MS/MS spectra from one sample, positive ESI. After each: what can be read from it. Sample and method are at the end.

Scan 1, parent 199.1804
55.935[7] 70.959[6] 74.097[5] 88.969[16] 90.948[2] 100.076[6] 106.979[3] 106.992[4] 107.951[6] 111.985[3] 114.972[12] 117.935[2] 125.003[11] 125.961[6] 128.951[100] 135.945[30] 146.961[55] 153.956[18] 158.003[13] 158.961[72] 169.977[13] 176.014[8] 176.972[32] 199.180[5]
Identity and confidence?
Tentative composition C11H23N2O+. The call may need more than this one scan. Some main peaks are unassigned, so the spectrum may be mixed. Elutes at 1658 s.

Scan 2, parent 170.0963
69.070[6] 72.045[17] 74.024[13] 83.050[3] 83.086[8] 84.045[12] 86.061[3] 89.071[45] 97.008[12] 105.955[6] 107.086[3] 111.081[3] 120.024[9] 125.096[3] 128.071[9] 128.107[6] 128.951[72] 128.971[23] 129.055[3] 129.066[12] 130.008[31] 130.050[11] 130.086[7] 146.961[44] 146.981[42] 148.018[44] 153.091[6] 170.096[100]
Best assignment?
Tentative composition C12H12N+. The call may need more than this one scan. Some main peaks are unassigned, so the spectrum may be mixed. Elutes at 1658 s.

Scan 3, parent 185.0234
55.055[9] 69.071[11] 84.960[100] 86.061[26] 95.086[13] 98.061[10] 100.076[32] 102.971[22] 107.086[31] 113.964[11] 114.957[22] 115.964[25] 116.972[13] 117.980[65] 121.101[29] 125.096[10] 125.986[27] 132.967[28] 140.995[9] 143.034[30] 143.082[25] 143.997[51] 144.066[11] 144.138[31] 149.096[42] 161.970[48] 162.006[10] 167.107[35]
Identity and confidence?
Formula: undetermined. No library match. Elutes at 1659 s.

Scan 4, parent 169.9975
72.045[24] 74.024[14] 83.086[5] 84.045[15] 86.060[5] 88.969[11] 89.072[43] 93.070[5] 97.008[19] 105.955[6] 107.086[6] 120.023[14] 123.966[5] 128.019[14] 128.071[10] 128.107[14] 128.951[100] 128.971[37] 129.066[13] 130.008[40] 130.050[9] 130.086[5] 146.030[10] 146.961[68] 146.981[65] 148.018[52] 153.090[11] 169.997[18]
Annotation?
Formula: undetermined. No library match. Elutes at 1658 s.

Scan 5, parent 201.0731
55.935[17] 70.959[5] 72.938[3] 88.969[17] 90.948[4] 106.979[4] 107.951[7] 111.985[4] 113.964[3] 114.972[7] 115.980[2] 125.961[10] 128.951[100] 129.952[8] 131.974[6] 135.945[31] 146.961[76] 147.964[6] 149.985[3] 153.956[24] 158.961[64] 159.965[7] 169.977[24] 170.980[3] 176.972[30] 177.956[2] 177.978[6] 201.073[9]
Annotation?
Likely inorganic or metal-containing ion. Estimated probability 0.80. Elutes at 1659 s.

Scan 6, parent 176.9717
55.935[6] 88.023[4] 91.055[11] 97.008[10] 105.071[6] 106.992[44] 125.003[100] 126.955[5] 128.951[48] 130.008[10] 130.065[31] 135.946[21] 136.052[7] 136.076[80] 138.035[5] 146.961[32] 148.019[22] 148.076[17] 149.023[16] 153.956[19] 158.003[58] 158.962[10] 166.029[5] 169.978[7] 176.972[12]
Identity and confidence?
Tentative composition C3H7Cl2O4+. Some main peaks are unassigned, so the spectrum may be mixed. Elutes at 1658 s.

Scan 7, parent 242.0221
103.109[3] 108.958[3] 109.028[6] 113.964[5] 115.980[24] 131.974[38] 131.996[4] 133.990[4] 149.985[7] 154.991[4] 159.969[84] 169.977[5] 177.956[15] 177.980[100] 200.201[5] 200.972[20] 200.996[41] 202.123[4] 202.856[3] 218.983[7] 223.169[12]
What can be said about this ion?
Likely inorganic or metal-containing ion. Estimated probability 0.80. Elutes at 1658 s.

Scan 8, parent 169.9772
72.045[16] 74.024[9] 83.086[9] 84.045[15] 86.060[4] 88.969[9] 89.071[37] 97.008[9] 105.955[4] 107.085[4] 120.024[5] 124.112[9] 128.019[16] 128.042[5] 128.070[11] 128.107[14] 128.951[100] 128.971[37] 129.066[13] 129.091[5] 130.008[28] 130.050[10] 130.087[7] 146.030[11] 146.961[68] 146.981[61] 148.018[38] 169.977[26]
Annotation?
Likely inorganic or metal-containing ion. A better scan would help confirm this. Estimated probability 0.78. Elutes at 1659 s.

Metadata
Listed for the study as a whole: Maribacter ulvicola strain DSM 15366, Algoriphagus sp. PR1, Zobellia uliginosa, Labrenzia sp. 011
This injection: extract: SPE with methanol steps (20, 50, 100%); medium: marine broth
Data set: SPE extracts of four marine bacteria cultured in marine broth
